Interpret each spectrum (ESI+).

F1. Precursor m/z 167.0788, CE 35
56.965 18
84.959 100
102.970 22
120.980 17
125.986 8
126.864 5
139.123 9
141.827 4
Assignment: Likely inorganic or metal-containing ion. RT 9.1 min.

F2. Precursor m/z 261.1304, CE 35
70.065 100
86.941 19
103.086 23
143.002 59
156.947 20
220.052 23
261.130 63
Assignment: No confident formula. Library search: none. The spectrum may be mixed. RT 9.1 min.

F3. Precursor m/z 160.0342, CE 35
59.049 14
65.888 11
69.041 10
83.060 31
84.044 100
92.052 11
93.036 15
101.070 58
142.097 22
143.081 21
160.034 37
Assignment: No confident formula. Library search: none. RT 9.2 min.

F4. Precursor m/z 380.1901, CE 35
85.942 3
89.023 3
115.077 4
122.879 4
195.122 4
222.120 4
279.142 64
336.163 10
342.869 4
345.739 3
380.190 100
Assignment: No confident formula. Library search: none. RT 9.2 min.

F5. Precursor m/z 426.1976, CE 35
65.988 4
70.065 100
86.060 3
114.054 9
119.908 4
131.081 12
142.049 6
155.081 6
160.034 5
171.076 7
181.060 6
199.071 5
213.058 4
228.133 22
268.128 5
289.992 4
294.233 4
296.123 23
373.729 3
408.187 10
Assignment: No confident formula. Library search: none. RT 9.2 min.

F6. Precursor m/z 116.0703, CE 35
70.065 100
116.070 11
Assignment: [M+H]+ of C5H9NO2, probably Proline, O=C(O)C1CCCN1. Likely class: Carboxylic acids and derivatives. A better scan would help confirm this. RT 9.2 min.
Fragment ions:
  70.065 C4H8N+ pyrrolinium (proline/pyrrolidine immonium)
  116.070 C5H10NO2+ (precursor)
Possible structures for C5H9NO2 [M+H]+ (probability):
  Proline, O=C(O)C1CCCN1 (0.75)
  2-(prop-1-enylamino)acetic acid, CC=CNCC(=O)O (0.03)
  none of these (0.22)

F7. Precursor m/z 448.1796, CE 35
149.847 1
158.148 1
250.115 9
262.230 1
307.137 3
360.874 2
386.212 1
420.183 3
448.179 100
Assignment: Tentative composition C18H27N5NaO7+. RT 9.2 min.
Fragment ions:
  250.115 C10H17N3NaO3+
  307.137 C12H20N4NaO4+
  420.183 C17H27N5NaO6+ (loss of CO)
  448.179 C18H27N5NaO7+ (precursor)

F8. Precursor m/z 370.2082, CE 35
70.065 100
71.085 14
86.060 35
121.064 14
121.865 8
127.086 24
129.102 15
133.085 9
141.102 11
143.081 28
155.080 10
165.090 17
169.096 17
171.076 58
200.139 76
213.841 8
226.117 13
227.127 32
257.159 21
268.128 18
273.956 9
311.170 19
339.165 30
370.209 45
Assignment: Neutral losses: CH5N to 339.165. No confident formula. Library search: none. RT 9.2 min.

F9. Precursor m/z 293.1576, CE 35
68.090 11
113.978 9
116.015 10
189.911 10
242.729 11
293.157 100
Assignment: Tentative composition C12H22N4NaO3+. Another ion of the same compound would help confirm this. RT 9.2 min.

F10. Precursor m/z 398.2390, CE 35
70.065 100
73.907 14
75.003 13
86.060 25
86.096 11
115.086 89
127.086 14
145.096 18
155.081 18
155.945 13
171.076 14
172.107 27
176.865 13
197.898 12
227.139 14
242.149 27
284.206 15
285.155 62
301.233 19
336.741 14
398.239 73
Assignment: Likely formula C18H31N5O5 ([M+H]+, ion C18H32N5O5+). RT 9.2 min.
Fragment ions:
  70.065 C4H8N+
  86.060 C4H8NO+
  86.096 C5H12N+
  115.086 C5H11N2O+
  127.086 C6H11N2O+
  145.096 C6H13N2O2+
  155.081 C7H11N2O2+
  171.076 C7H11N2O3+
  172.107 C7H14N3O2+
  227.139 C11H19N2O3+
  242.149 C11H20N3O3+
  284.206 C13H26N5O2+
  285.155 C12H21N4O4+
  398.239 C18H32N5O5+ (precursor)

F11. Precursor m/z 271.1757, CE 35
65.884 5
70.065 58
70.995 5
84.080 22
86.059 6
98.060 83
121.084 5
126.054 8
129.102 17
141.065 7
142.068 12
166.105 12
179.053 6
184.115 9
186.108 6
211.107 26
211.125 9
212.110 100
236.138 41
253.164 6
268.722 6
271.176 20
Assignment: Likely formula C12H22N4O3 ([M+H]+, ion C12H23N4O3+). The spectrum may be mixed. RT 9.2 min.
Fragment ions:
  70.065 C4H8N+
  84.080 C5H10N+
  86.059 C4H8NO+
  98.060 C5H8NO+
  126.054 C6H8NO2+
  129.102 C6H13N2O+
  141.065 C6H9N2O2+
  211.107 C10H15N2O3+ (loss of C2H8N2)
  236.138 C12H18N3O2+ (loss of H2O + NH3)
  253.164 C12H21N4O2+ (loss of H2O)
  271.176 C12H23N4O3+ (precursor)
Possible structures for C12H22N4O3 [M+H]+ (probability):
  NCCCCC(NC(=O)C1CCCN1C=O)C(N)=O (in silico) (0.20)
  none of these (0.80)

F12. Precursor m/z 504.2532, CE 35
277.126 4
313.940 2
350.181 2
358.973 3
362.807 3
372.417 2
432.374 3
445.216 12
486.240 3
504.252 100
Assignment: Tentative formulas, best first: C22H38N3O10+ (42% of fragment height). The first would be C22H37N3O10 as [M+H]+. If C22H38N3O10+: fragment formulas: 445.216 C20H33N2O9+, 277.126 C12H21O7+. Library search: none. RT 9.2 min.

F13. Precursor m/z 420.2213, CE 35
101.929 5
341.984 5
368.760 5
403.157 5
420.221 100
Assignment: The ion is C18H31N5NaO5+. Another ion of the same compound would help confirm this. RT 9.2 min.

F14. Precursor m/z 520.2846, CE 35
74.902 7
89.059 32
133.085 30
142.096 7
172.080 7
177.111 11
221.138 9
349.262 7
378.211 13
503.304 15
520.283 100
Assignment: No confident formula. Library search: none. The spectrum may be mixed. RT 9.2 min.

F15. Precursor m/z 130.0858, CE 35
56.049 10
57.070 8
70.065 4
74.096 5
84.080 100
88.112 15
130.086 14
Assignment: Tentatively Pipecolic acid, O=C(O)C1CCCCN1 (C6H11NO2, [M+H]+). Likely class: Carboxylic acids and derivatives. The spectrum may be mixed. RT 9.2 min.
Fragment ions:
  56.049 C3H6N+ (loss of C3H6O2)
  57.070 C4H9+ (loss of C2H3NO2)
  74.096 C4H12N+ (loss of C2O2)
  84.080 C5H10N+ (loss of CH2O2)
  130.086 C6H12NO2+ (precursor)
Possible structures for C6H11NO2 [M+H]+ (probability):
  Pipecolic acid, O=C(O)C1CCCCN1 (0.66)
  none of these (0.34)

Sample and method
Organism: Homo sapiens
Instrument: Obitrap ID-X Tribrid
Sample metadata: decomposition stage: Skeletonised; material: tibial bone; time: 834 days post-mortem; method: HILIC, positive ESI, metabolomics; clinical group: deceased body donor
Study: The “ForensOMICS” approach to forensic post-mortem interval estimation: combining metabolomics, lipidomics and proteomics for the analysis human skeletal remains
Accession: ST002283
